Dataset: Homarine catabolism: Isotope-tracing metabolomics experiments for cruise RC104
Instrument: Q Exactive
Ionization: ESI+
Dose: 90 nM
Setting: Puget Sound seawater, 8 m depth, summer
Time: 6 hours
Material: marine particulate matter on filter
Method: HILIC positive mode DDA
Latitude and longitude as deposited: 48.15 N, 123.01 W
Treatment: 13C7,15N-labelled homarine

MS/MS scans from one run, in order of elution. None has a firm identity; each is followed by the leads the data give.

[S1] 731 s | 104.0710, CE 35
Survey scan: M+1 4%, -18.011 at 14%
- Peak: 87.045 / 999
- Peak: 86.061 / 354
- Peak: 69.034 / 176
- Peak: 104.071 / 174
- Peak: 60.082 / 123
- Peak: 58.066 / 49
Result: Likely gamma-Aminobutyric acid, NCCCC(=O)O (C4H9NO2, [M+H]+). (p = 0.74).
Structure candidates for C4H9NO2 [M+H]+, most likely first: gamma-Aminobutyric acid, NCCCC(=O)O: 0.74; none of these: 0.26
Fragment ions: 58.066 C3H8N+ (CH2O2 lost); 60.082 C3H10N+ (CO2 lost); 69.034 C4H5O+ (H2O + NH3 lost); 86.061 C4H8NO+ (H2O lost); 87.045 C4H7O2+ (NH3 lost); 104.071 precursor

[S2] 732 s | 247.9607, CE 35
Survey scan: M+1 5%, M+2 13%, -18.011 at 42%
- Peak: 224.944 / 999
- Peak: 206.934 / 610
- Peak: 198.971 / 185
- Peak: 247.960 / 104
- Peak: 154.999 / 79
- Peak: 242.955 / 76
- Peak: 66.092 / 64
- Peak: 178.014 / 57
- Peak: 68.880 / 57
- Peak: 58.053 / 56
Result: Reads as inorganic or metal-containing ion. (p = 0.80)

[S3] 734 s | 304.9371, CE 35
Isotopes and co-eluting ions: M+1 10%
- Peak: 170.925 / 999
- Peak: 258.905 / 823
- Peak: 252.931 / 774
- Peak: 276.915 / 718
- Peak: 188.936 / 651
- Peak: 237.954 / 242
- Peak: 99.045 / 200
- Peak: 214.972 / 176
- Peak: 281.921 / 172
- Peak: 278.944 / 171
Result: Reads as inorganic or metal-containing ion. (p = 0.80)

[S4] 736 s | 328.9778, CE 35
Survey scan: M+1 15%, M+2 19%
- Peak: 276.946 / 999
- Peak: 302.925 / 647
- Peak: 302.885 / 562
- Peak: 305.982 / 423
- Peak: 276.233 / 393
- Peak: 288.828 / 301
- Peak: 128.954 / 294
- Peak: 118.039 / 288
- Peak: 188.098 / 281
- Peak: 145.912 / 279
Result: Reads as inorganic or metal-containing ion. (p = 0.65)

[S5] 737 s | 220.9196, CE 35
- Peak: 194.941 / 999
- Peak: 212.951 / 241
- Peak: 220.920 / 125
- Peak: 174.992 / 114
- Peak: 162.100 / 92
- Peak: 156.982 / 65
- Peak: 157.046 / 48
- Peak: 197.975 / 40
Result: Reads as inorganic or metal-containing ion. (p = 0.80) The spectrum may be mixed.

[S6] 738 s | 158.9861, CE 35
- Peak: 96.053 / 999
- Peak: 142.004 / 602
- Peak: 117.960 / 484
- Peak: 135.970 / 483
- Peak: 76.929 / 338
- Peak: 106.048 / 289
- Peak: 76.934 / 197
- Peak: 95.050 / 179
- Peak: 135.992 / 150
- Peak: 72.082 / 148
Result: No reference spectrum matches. Formula: undetermined. The spectrum may be mixed.

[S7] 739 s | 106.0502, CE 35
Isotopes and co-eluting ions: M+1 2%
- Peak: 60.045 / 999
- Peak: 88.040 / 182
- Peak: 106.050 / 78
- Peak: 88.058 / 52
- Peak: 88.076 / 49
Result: Likely SERINE, NC(CO)C(=O)O (C3H7NO3, [M+H]+). (p = 0.83).
Structure candidates for C3H7NO3 [M+H]+, most likely first: SERINE, NC(CO)C(=O)O: 0.83; none of these: 0.17
Fragment ions: 60.045 C2H6NO+ (CH2O2 lost); 88.040 C3H6NO2+ (H2O lost); 106.050 precursor

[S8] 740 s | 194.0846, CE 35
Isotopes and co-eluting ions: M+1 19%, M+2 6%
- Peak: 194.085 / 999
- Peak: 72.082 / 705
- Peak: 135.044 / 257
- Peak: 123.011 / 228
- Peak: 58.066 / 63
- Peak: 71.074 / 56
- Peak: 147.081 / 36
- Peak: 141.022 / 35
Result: Ion formula probably C7H16NO3S+. (p = 0.77).
Fragment ions: 58.066 C3H8N+ (C4H8O3S lost); 72.082 C4H10N+ (C3H6O3S lost); 123.011 C3H7O3S+ (C4H9N lost); 194.085 precursor

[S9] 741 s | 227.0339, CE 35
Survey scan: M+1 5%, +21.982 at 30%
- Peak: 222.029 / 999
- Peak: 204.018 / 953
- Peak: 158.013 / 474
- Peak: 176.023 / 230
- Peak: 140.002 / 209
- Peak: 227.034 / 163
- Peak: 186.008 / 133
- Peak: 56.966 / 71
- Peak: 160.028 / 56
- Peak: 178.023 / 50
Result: Reads as metal adduct ion. (p = 0.84)

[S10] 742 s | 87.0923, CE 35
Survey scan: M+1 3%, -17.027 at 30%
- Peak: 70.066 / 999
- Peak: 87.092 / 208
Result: C4H11N2+; most likely C4H10N2 as [M+H]+. No structure assigned. (p = 0.85).
Structure candidates for C4H10N2 [M+H]+, most likely first: 2-methylprop-1-ene-1,1-diamine, CC(C)=C(N)N: 0.11; 1-imino-2-methylpropan-2-amine, CC(C)(N)C=N: 0.04; but-3-ene-1,1-diamine, C=CCC(N)N: 0.04; 2-(methylideneamino)propan-2-amine, C=NC(C)(C)N: 0.04; pyrrolidin-3-amine, NC1CCNC1: 0.03; none of these: 0.74
Fragment ions: 70.066 C4H8N+ (NH3 lost); 87.092 precursor

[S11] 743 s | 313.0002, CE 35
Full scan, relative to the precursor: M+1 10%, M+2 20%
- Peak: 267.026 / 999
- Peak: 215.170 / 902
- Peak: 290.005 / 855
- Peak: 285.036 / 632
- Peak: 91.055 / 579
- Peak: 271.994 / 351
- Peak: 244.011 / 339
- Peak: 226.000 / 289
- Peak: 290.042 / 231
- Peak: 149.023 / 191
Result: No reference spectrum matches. Formula: undetermined. Small ions: 149.023 C8H5O3+, 91.055 C7H7+. Possible markers: 149.023 (phthalate), 91.055 (benzyl or tropylium).

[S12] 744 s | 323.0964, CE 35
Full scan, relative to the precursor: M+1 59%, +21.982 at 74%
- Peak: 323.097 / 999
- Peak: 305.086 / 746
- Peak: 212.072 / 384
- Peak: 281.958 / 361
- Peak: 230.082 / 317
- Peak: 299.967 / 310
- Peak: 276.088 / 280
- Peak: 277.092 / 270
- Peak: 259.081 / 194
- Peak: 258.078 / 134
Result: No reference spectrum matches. Formula: undetermined. Mass differences fit H2O to 305.086, CH2O2 to 277.092, CH2O2 + H2O to 259.081.

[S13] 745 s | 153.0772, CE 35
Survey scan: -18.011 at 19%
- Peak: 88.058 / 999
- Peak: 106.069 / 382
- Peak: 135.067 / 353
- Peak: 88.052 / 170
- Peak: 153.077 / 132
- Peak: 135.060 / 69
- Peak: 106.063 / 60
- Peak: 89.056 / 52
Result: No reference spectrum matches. Formula: undetermined. Mass differences fit H2O to 135.067. Small ions: 135.067 C6H7N4+.

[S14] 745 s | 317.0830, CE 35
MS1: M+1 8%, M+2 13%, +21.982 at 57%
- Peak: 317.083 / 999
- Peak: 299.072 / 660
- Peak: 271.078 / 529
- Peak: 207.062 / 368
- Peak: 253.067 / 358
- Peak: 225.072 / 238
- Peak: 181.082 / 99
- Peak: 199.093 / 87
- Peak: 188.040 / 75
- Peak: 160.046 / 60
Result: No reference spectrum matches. Formula: undetermined. Mass differences fit H2O to 299.072, CH2O2 to 271.078, CH2O2 + H2O to 253.067, C5H7NO3 to 188.040.

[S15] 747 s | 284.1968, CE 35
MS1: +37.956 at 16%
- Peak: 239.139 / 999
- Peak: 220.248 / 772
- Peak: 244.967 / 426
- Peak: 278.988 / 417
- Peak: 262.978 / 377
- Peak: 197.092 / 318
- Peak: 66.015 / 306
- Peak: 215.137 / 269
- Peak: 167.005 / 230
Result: Reads as inorganic or metal-containing ion. A better scan would help confirm this. (p = 0.78)

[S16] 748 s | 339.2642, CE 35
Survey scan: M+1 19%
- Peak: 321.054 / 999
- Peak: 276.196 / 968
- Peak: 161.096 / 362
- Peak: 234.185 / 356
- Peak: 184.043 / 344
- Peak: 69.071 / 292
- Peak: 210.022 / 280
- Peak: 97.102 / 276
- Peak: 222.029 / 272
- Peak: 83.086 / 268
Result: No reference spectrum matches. Formula: undetermined. Small ions: 97.102 C7H13+, 83.086 C6H11+.

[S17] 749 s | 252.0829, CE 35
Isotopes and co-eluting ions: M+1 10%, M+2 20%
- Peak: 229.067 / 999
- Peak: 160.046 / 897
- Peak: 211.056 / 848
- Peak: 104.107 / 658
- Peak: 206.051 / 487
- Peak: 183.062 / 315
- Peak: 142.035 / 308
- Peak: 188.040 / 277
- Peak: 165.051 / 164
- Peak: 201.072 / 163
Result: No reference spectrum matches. Formula: undetermined.

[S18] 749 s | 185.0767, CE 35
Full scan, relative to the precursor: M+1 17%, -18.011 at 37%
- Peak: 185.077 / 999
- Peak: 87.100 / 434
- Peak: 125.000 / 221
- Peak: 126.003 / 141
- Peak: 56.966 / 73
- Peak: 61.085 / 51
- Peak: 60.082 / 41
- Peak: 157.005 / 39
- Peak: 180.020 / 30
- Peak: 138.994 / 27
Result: The ion is C5H15NO4P+. What was isolated is the M+1 isotope of that ion.

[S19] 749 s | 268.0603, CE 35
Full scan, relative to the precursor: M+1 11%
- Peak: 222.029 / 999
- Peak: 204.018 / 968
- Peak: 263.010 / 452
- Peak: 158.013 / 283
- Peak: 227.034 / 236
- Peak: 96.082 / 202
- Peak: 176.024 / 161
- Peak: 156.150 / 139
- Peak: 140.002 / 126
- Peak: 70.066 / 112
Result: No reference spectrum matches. Formula: undetermined. Small ions: 96.082 C6H10N+.

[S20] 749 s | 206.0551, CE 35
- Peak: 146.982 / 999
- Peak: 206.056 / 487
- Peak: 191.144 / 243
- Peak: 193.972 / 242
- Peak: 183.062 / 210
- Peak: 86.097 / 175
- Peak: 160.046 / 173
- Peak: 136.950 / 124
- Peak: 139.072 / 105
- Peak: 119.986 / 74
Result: [M+Na]+ of C5H14NO4P; a weak lead is Phosphocholine, C[N+](C)(C)CCOP(=O)([O-])O or something close to it. (p = 0.60) The spectrum may be mixed.
Structure candidates for C5H14NO4P [M+Na]+, most likely first: Phosphocholine, C[N+](C)(C)CCOP(=O)([O-])O: 0.47; none of these: 0.53
Fragment ions: 86.097 C5H12N+ (H2NaO4P lost); 146.982 C2H5NaO4P+ (C3H9N lost); 206.056 precursor

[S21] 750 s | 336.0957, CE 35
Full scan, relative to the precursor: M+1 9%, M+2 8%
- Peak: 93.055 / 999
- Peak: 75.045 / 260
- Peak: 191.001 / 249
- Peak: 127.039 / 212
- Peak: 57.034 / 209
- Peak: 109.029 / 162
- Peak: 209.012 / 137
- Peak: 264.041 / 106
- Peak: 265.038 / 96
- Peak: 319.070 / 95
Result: [M+NH4]+ of C9H18O10S; a weak lead is O=S(=O)(O)CC1OC(OCC(O)CO)C(O)C(O)C1O or something close to it. Likely class: Glycerolipids. (p = 0.67).
Structure candidates for C9H18O10S [M+NH4]+, most likely first: O=S(=O)(O)CC1OC(OCC(O)CO)C(O)C(O)C1O: 0.67; O=S(=O)(O)CC1OC(OC(CO)CO)C(O)C(O)C1O: 0.09; none of these: 0.24
Fragment ions: 57.034 C3H5O+; 75.045 C3H7O2+; 93.055 C3H9O3+; 109.029 C6H5O2+; 127.039 C6H7O3+; 191.001 C6H7O5S+ (C3H15NO5 lost); 209.012 C6H9O6S+ (C3H13NO4 lost); 265.038 C9H13O7S+ (H9NO3 lost); 319.070 C9H19O10S+ (NH3 lost)

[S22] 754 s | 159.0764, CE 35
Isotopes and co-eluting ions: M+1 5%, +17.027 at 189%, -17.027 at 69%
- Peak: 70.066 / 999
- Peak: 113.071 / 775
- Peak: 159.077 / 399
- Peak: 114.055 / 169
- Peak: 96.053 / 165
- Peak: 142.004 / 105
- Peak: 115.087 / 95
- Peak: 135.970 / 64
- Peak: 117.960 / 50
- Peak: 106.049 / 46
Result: C6H11N2O3+; most likely C6H10N2O3 as [M+H]+. No structure assigned. (p = 0.88).
Structure candidates for C6H10N2O3 [M+H]+, most likely first: NC(CCCN=C=O)C(=O)O (in silico): 0.09; 2-oxo-1,3-diazepane-4-carboxylic acid, O=C1NCCCC(C(=O)O)N1: 0.07; none of these: 0.84
Fragment ions: 70.066 C4H8N+ (C2H3NO3 lost); 113.071 C5H9N2O+ (CH2O2 lost); 114.055 C5H8NO2+ (CH3NO lost); 115.087 C5H11N2O+ (CO2 lost); 159.077 precursor

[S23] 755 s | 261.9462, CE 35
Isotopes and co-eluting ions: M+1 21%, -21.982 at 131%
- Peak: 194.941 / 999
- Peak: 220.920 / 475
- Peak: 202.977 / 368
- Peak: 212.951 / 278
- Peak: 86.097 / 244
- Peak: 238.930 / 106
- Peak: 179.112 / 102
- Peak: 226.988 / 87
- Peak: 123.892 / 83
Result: Reads as inorganic or metal-containing ion. (p = 0.80)

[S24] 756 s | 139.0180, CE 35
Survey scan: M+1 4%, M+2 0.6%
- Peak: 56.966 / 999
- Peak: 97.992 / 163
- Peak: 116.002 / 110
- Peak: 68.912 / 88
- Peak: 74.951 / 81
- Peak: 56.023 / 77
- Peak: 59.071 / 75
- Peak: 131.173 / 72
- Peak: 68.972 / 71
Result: Probably not a sample metabolite as such: calcium adduct ion, CaC4H7N2O+. A better scan would help confirm this. (p = 0.91)

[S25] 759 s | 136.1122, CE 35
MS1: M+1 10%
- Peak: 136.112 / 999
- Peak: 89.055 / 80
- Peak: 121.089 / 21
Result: Ion formula probably C9H14N+.

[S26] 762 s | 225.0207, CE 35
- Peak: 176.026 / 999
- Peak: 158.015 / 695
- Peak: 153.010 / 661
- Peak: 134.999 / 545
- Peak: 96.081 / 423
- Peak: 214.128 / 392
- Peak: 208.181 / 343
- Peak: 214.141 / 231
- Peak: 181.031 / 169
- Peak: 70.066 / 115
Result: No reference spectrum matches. Formula: undetermined. The spectrum may be mixed.

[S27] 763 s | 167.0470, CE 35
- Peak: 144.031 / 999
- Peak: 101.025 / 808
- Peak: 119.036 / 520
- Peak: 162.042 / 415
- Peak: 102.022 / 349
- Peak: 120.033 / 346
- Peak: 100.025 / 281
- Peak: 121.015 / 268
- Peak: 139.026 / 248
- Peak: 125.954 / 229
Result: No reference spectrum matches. Formula: undetermined. The spectrum may be mixed.

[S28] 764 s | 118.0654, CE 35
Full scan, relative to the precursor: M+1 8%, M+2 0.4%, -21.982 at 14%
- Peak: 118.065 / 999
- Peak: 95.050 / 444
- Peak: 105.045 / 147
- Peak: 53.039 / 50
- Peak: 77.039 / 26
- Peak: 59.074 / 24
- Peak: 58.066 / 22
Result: Ion formula probably C8H8N+.

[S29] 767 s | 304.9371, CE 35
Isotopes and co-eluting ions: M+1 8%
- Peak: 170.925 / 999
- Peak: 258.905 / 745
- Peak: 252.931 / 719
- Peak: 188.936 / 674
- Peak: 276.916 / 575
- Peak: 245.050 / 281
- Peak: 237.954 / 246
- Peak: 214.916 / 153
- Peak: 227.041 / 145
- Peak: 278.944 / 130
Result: Reads as inorganic or metal-containing ion. (p = 0.80)

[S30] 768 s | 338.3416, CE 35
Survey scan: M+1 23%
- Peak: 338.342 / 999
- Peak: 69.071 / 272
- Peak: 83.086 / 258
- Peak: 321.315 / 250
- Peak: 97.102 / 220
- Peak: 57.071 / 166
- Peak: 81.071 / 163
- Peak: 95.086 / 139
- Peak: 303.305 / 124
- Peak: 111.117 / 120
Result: C22H44NO+; most likely C22H43NO as [M+H]+. No structure assigned. (p = 0.93).
Fragment ions: 57.071 C4H9+; 69.071 C5H9+; 81.071 C6H9+; 83.086 C6H11+; 95.086 C7H11+; 97.102 C7H13+; 111.117 C8H15+; 303.305 C22H39+ (H2O + NH3 lost); 321.315 C22H41O+ (NH3 lost); 338.342 precursor

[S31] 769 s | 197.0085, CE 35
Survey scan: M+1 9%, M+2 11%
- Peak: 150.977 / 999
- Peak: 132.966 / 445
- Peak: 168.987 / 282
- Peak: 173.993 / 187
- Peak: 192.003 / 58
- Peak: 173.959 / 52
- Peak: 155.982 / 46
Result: Reads as inorganic or metal-containing ion. (p = 0.80)

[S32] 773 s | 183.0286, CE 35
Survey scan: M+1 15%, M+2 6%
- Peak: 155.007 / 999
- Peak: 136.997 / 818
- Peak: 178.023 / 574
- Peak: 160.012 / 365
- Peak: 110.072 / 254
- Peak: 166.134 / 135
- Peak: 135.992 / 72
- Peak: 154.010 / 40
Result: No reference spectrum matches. Formula: undetermined.

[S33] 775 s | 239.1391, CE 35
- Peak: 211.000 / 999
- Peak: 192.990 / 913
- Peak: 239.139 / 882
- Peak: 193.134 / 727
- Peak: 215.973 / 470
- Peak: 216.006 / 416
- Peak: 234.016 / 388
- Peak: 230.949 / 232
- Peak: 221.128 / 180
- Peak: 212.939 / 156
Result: The ion is C12H19N2O3+. A better scan would help confirm this. Some main peaks are unassigned, so the spectrum may be mixed. The spectrum may be mixed.

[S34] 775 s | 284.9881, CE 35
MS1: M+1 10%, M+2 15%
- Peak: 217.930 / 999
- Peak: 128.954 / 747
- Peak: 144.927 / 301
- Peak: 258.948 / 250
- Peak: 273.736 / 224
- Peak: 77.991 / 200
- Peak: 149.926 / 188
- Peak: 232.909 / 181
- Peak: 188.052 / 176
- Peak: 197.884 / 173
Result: Reads as inorganic or metal-containing ion. (p = 0.65)
